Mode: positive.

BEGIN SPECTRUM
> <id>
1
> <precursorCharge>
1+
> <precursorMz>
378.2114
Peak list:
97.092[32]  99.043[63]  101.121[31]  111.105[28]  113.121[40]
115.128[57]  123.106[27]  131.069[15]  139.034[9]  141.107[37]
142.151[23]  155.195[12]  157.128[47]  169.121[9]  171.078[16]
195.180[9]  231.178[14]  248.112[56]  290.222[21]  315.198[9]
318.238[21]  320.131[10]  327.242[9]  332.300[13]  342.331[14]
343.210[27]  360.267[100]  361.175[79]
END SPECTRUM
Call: Ion formula C17H32NO8+; adduct and structure open. This scan alone may not settle the call. Retention 13.0 min.

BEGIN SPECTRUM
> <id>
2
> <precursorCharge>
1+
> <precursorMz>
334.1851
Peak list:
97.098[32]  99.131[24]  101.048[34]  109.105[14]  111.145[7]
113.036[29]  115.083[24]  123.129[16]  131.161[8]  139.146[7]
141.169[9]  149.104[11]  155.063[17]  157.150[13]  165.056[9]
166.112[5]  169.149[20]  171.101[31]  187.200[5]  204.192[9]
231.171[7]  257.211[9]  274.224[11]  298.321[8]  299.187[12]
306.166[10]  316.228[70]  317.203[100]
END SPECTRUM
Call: Ion formula C15H28NO7+; adduct and structure open. This scan alone may not settle the call. Retention 13.0 min.

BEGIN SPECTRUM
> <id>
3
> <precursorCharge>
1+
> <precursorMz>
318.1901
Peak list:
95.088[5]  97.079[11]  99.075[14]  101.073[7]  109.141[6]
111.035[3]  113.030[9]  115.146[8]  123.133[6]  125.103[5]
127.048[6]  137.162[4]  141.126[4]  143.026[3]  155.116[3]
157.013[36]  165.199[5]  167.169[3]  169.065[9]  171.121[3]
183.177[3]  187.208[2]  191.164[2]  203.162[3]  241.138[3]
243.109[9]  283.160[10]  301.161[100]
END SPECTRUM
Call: Ion formula C15H28NO6+; adduct and structure open. This scan alone may not settle the call. Retention 13.1 min.

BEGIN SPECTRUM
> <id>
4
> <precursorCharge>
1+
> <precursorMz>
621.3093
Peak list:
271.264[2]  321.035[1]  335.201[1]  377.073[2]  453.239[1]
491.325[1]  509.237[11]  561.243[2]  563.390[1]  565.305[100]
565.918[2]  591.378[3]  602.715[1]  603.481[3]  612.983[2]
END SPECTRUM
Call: Ion formula C33H51O7P2+; adduct and structure open. This scan alone may not settle the call. Retention 13.1 min.

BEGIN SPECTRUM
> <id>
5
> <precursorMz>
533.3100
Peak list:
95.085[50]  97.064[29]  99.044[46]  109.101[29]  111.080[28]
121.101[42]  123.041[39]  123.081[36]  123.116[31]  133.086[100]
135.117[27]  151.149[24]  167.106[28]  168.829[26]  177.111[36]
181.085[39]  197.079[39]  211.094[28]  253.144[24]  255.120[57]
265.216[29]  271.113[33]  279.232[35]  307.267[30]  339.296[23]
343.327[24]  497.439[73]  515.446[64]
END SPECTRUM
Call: By mass alone: 135.117 C10H15+, 133.086 C6H13O3+, 123.116 C9H15+, 123.081 C8H11O+, 121.101 C9H13+, 111.080 C7H11O+, 109.101 C8H13+, 99.044 C5H7O2+, 95.085 C7H11+. Retention 13.1 min.

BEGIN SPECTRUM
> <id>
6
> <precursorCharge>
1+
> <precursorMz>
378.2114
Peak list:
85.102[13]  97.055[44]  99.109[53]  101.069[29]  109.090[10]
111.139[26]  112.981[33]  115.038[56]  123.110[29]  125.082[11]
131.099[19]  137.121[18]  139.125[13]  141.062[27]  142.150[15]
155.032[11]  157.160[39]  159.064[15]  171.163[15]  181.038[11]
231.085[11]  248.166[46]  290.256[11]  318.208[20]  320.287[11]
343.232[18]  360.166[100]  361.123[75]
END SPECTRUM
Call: Tentative composition C17H32NO8+. This scan alone may not settle the call. Retention 13.2 min.

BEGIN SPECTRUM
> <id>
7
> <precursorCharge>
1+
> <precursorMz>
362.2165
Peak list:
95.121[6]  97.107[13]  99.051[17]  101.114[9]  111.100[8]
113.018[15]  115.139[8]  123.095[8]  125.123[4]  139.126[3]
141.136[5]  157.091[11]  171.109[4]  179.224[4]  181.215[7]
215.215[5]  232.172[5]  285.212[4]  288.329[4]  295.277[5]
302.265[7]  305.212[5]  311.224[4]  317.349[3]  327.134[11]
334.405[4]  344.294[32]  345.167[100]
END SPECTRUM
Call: Ion formula C17H32NO7+; adduct and structure open. This scan alone may not settle the call. Retention 13.2 min.

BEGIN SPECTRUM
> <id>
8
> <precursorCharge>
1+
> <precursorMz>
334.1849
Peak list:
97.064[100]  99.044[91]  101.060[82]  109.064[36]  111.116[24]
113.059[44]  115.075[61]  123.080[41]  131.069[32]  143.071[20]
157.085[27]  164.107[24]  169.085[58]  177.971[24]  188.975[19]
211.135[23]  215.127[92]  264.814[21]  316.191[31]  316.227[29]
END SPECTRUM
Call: Ion formula C15H28NO7+; adduct and structure open. This scan alone may not settle the call. (p = 0.94). Retention 13.2 min.
Assigned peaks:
  97.064 C6H9O+
  99.044 C5H7O2+
  101.060 C5H9O2+
  109.064 C7H9O+
  113.059 C6H9O2+
  115.075 C6H11O2+
  123.080 C8H11O+
  131.069 C6H11O3+
  143.071 C7H11O3+
  157.085 C8H13O3+
  164.107 C10H14NO+
  169.085 C9H13O3+
  215.127 C11H19O4+

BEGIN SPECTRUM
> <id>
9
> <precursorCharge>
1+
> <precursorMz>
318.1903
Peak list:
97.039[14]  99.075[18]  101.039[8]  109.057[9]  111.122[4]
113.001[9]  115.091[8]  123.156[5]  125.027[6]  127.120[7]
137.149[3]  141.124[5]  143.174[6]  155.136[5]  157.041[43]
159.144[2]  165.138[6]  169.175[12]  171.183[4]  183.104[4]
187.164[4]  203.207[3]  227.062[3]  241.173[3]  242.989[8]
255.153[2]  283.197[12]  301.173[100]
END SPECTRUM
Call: Ion formula C15H28NO6+; adduct and structure open. This scan alone may not settle the call. Some main peaks are unassigned, so the spectrum may be mixed. Retention 13.3 min.

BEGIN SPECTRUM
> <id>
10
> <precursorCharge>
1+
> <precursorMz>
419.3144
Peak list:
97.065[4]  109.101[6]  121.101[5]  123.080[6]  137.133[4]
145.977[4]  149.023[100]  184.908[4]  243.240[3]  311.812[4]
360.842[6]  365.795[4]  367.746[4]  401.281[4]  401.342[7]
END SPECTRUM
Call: C26H43O4+; most likely C26H42O4 as [M+H]+. No structure assigned. Class: Benzene and substituted derivatives. (p = 0.81). Retention 13.3 min.
Assigned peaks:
  109.101 C8H13+
  121.101 C9H13+
  123.080 C8H11O+
  149.023 C8H5O3+
Possible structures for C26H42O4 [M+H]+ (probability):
  Diisononyl phthalate, CC(C)CCCCCCOC(=O)c1ccccc1C(=O)OCCCCCCC(C)C (7%)
  Octyl decyl phthalate, CCCCCCCCCCOC(=O)c1ccccc1C(=O)OCCCCCCCC (5%)
  Dinonyl phthalate, CCCCCCCCCOC(=O)c1ccccc1C(=O)OCCCCCCCCC (3%)
  other (85%)

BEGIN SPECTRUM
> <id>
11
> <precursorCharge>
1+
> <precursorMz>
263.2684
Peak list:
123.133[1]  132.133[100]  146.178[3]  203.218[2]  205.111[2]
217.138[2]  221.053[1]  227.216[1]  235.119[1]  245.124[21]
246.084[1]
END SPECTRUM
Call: Tentative composition C14H35N2O2+. This scan alone may not settle the call. Some main peaks are unassigned, so the spectrum may be mixed. Retention 13.3 min.

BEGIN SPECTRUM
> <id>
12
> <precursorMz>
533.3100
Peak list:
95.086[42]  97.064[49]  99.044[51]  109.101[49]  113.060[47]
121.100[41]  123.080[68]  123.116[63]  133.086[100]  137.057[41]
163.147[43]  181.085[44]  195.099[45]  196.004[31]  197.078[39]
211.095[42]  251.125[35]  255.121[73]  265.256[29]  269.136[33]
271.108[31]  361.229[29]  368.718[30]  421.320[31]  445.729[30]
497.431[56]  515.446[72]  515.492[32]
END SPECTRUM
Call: Tentative composition C30H45O8+. Retention 13.3 min.

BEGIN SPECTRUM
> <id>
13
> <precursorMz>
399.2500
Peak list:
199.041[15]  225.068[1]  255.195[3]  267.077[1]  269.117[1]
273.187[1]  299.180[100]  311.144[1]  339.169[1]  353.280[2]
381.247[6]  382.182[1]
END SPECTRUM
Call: Ion formula C18H40O7P+; adduct and structure open. This scan alone may not settle the call. Some main peaks are unassigned, so the spectrum may be mixed. Retention 13.3 min.

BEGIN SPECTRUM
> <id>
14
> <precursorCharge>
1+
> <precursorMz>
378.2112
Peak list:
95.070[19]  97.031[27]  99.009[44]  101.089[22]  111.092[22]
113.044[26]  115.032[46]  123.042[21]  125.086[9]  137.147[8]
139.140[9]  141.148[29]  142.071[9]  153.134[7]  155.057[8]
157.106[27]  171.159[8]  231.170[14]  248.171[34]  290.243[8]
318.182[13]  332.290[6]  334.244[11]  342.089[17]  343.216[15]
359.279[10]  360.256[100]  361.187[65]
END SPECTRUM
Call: By mass alone: 111.092 C6H11N2+. Retention 13.4 min.

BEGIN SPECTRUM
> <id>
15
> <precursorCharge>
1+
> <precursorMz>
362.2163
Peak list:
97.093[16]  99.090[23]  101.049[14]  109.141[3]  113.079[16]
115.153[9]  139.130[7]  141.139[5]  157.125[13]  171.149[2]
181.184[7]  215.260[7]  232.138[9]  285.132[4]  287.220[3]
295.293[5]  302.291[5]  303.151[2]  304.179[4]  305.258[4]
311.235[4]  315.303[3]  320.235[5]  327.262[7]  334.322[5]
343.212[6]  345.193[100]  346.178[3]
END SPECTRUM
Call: Ion formula C17H32NO7+; adduct and structure open. This scan alone may not settle the call. Retention 13.4 min.

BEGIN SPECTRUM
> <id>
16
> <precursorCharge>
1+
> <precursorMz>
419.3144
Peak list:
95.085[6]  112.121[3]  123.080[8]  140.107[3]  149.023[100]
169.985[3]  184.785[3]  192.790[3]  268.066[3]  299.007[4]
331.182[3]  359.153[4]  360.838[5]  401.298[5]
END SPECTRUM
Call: C26H43O4+; most likely C26H42O4 as [M+H]+. No structure assigned. Class: Benzene and substituted derivatives. (p = 0.81). Retention 13.4 min.
Assigned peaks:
  95.085 C7H11+
  123.080 C8H11O+
  149.023 C8H5O3+
Possible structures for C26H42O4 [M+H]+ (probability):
  Diisononyl phthalate, CC(C)CCCCCCOC(=O)c1ccccc1C(=O)OCCCCCCC(C)C (9%)
  Octyl decyl phthalate, CCCCCCCCCCOC(=O)c1ccccc1C(=O)OCCCCCCCC (5%)
  1-O-dodecyl 2-O-(4-methylpentyl) benzene-1,2-dicarboxylate, CCCCCCCCCCCCOC(=O)c1ccccc1C(=O)OCCCC(C)C (4%)
  Dinonyl phthalate, CCCCCCCCCOC(=O)c1ccccc1C(=O)OCCCCCCCCC (3%)
  other (79%)

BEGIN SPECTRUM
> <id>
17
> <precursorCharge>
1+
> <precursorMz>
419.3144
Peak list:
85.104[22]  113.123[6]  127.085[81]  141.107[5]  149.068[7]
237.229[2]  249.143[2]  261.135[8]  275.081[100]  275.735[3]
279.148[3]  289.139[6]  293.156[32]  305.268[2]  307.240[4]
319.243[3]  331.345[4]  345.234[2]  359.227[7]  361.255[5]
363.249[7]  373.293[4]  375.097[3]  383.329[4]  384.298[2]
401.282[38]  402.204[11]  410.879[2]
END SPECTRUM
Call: Ion formula C26H43O4+; adduct and structure open. This scan alone may not settle the call. Some main peaks are unassigned, so the spectrum may be mixed. Retention 13.4 min.

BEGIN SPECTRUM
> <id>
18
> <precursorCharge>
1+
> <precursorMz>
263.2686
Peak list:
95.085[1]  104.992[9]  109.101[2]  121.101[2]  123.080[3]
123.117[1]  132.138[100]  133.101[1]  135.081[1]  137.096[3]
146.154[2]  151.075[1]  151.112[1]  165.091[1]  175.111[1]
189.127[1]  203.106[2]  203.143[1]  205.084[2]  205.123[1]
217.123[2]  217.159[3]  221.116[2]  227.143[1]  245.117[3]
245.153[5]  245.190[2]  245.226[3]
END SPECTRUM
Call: Tentative composition C14H35N2O2+. (p = 0.74). Retention 13.4 min.
Assigned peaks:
  132.138 C7H18NO+

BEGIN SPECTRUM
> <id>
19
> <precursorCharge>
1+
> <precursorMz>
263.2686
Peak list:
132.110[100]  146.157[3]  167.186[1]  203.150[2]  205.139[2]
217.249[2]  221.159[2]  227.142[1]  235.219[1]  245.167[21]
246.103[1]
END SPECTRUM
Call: Tentative composition C14H35N2O2+. This scan alone may not settle the call. Some main peaks are unassigned, so the spectrum may be mixed. Retention 13.5 min.

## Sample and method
Mass spectrometer: LTQ Velos ETD
Run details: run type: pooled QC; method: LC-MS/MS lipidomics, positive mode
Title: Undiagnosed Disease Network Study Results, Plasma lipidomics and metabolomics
